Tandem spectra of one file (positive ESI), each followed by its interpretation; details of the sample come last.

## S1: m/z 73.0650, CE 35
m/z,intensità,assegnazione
73.0651,707,precursor
61.0533,221,
55.0545,1000,C4H7+ (H2O lost)
50.6845,245,
50.1007,276,
Interpretation: Best ion formula, uncertain: C4H9O+. RT 13.9 min.
Chance of each structure for C4H8O [M+H]+: 2-methylpropanal, CC(C)C=O (14%) | Butanone, CCC(C)=O (7%) | Butanal, CCCC=O (3%) | other (76%)

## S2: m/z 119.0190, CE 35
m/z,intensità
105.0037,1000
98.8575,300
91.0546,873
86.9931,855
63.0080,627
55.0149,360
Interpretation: Reads as magnesium adduct ion (MgC2H7O4+). This scan alone may not settle the call. RT 13.9 min.

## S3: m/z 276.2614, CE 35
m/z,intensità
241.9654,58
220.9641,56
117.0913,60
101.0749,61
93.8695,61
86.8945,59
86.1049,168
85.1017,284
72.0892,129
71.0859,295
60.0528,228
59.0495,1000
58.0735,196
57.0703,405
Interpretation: C16H35O3+; most likely C16H34O3 as [M+H]+. No structure assigned. What was isolated is the M+1 isotope of that ion. RT 13.9 min.

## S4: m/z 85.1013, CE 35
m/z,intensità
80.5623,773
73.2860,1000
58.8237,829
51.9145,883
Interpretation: Composition C6H13+; not identified further. This scan alone may not settle the call. Some main peaks are unassigned, so the spectrum may be mixed. The spectrum may be mixed. RT 13.9 min.

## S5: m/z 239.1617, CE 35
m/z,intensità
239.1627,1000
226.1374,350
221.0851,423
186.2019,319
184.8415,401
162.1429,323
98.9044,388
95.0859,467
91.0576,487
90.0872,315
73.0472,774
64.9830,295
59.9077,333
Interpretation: Likely siloxane background ion. This scan alone may not settle the call. The spectrum may be mixed. RT 14.0 min.

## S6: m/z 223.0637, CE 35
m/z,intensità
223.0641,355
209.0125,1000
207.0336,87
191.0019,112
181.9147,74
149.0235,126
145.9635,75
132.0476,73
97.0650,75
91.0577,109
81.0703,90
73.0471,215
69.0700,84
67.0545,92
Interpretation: Likely metal adduct ion. RT 14.0 min.

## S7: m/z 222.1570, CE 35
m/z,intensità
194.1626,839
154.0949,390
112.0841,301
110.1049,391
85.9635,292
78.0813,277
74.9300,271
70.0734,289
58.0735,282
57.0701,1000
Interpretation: Composition C14H21O2+; not identified further. What was isolated is the M+1 isotope of that ion. RT 14.0 min.

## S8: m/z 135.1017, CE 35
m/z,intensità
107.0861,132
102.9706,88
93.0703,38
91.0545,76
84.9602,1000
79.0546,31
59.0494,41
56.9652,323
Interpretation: Best ion formula, uncertain: C6H15O3+. Some main peaks are unassigned, so the spectrum may be mixed. The spectrum may be mixed. RT 14.0 min.

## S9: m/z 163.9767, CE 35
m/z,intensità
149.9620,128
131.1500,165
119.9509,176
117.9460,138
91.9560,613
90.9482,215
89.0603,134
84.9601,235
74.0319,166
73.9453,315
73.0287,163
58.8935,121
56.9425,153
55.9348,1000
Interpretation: Likely inorganic or metal-containing ion. RT 14.0 min.

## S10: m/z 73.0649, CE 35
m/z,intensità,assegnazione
73.0651,487,precursor
58.9822,201,
55.0546,1000,C4H7+ (H2O lost)
54.3036,207,
Interpretation: Composition C4H9O+; not identified further. This scan alone may not settle the call. RT 14.0 min.
Chance of each structure for C4H8O [M+H]+: 2-methylpropanal, CC(C)C=O (13%) | Butanone, CCC(C)=O (7%) | other (80%)

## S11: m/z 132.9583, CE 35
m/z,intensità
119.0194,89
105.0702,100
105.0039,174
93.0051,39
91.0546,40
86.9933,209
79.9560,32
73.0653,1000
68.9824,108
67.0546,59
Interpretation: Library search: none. No confident formula. RT 14.0 min.

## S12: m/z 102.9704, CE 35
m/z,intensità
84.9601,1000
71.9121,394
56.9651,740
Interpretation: Likely inorganic or metal-containing ion. This scan alone may not settle the call. RT 14.0 min.

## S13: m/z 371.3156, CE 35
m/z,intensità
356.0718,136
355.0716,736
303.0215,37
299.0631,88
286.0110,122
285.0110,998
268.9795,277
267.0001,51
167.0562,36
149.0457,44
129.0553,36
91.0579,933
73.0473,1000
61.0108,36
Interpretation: Best ion formula, uncertain: C22H43O4+. This spectrum alone may not be enough to confirm it. Some main peaks are unassigned, so the spectrum may be mixed. The spectrum may be mixed. RT 14.0 min.

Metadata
Organism: Vibrio cholerae
Mass spectrometer: Thermo Fusion Orbitrap
Run details: method: rp pos; strain: N16961 background; material: bacterial cells
Project: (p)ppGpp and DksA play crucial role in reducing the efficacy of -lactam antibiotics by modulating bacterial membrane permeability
